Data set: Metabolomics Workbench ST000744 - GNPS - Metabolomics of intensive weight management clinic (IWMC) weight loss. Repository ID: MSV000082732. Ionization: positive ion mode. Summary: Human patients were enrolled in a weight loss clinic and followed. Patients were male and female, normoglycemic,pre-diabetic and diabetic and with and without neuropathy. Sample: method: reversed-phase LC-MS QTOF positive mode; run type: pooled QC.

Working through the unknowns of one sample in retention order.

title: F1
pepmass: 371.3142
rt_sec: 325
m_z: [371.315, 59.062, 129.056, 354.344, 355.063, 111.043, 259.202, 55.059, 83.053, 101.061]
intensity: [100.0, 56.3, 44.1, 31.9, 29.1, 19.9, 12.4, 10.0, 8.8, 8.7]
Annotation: Ion C22H43O4+, likely [M+H]+ of C22H42O4; structure open.

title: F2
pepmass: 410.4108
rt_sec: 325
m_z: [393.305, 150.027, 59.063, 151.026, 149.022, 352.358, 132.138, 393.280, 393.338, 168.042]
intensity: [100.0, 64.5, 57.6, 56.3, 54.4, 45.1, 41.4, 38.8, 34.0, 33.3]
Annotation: Low-mass fragments fit 132.138 C7H18NO+. Formula: undetermined. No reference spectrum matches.

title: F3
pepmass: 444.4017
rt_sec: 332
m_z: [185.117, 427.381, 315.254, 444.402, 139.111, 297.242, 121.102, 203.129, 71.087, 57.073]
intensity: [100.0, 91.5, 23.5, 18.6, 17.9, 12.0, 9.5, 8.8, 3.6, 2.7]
annotation: ["C10H17O3+", null, "C18H35O4+", "C26H54NO4+ precursor", "C9H15O+", null, "C9H13+", null, null, null]
Annotation: Tentative composition C26H54NO4+. Another ion of the same compound would help confirm this.

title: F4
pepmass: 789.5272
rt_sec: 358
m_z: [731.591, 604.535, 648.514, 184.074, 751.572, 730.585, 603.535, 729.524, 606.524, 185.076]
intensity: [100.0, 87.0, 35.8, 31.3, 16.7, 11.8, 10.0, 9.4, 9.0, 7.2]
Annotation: Tentative composition C41H80KN2NaO6P+. Another ion of the same compound would help confirm this.

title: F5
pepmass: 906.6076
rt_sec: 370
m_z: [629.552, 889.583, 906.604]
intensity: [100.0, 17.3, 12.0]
annotation: ["C41H73O4+", "C47H86O13P+ (NH3 lost)", "C47H89NO13P+ precursor"]
Annotation: Tentatively the lipid PI 38:3 (C47H85O13P, [M+NH4]+).

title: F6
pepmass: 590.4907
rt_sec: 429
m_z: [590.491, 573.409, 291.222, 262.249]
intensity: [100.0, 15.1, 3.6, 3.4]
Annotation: Tentative composition C35H69KNO3+. Another ion of the same compound would help confirm this.

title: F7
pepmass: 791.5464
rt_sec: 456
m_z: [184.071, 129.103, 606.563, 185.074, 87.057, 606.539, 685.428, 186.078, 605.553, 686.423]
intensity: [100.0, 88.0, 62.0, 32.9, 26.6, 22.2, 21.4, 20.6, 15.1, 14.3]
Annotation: Low-mass fragments fit 129.103 C6H13N2O+. Formula: undetermined. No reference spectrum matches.

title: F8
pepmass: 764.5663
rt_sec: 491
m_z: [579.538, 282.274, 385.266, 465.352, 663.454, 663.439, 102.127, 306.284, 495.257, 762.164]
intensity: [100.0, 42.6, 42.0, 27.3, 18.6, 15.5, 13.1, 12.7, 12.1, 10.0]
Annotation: Low-mass fragments fit 102.127 C6H16N+. Formula: undetermined. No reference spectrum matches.

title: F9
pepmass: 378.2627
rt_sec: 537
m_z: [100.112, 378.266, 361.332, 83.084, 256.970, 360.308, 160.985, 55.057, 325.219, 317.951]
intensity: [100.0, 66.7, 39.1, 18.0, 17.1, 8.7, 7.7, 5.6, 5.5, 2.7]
annotation: ["C6H14N+", "C22H36NO4+ precursor", null, "C6H11+", null, null, null, null, null, null]
Annotation: Tentative composition C22H36NO4+.
Ranked candidates for C22H35NO4 [M+H]+: 16% CCCCCCCCOC(=O)c1ccccc1C(=O)OCCN(CC)CC; 84% not listed

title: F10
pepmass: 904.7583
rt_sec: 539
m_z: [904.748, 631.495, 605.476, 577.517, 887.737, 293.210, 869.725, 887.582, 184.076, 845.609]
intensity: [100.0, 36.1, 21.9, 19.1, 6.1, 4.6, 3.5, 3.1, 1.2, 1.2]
annotation: [null, "C39H67O6+", "C37H65O6+", "C37H69O4+", "C55H99O8+ (NH3 lost)", "C18H29O3+", "C55H97O7+ (H2O + NH3 lost)", null, null, null]
Annotation: Tentative composition C55H102NO8+.

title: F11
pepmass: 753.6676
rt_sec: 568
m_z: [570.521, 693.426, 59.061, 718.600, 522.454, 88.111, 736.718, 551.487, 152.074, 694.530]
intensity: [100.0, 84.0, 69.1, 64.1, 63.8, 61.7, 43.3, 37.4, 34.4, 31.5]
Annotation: Tentative composition C45H89N2O6+. Another ion of the same compound would help confirm this.

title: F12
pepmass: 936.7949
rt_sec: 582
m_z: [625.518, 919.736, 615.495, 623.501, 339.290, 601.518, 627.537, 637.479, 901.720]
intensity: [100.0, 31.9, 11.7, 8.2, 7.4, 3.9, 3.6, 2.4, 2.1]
annotation: ["C41H69O4+", null, "C39H67O5+", "C41H67O4+", "C21H39O3+", null, null, null, null]
Annotation: Ion C60H106NO6+, likely [M+NH4]+ of C60H102O6; structure open.

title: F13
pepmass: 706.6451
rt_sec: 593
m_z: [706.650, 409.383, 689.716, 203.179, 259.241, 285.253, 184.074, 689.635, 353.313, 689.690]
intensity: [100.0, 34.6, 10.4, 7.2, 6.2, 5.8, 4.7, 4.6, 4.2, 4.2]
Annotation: Tentative composition C48H84NO2+. A better scan would help confirm this.

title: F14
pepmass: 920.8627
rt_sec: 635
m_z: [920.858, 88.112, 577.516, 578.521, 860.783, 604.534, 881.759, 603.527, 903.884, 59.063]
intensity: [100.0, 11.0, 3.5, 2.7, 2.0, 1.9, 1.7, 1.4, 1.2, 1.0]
annotation: ["C58H114NO6+ precursor", null, "C37H69O4+", null, "C55H104O6+•", null, null, null, null, null]
Annotation: Tentative composition C58H114NO6+.

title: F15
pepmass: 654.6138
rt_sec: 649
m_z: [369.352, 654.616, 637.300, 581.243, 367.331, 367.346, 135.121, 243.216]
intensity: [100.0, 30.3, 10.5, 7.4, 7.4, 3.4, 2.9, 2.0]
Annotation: Ranked ion formulas (unconfirmed): C44H80NO2+, score 0.23. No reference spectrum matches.

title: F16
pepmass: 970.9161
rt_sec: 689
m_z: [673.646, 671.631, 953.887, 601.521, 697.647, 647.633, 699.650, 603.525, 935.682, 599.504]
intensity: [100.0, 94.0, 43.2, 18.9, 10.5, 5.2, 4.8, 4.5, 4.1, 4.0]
annotation: ["C45H85O3+", "C45H83O3+", "C63H117O5+ (NH3 lost)", "C39H69O4+", "C47H85O3+", "C43H83O3+", null, null, null, null]
Annotation: Tentative composition C63H120NO5+. Another ion of the same compound would help confirm this.

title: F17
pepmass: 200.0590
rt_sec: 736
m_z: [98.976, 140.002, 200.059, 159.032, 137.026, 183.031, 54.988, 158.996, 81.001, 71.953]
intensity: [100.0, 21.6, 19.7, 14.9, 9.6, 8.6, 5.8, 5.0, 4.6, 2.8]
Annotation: Likely calcium adduct ion: CaC7H14NO3+.
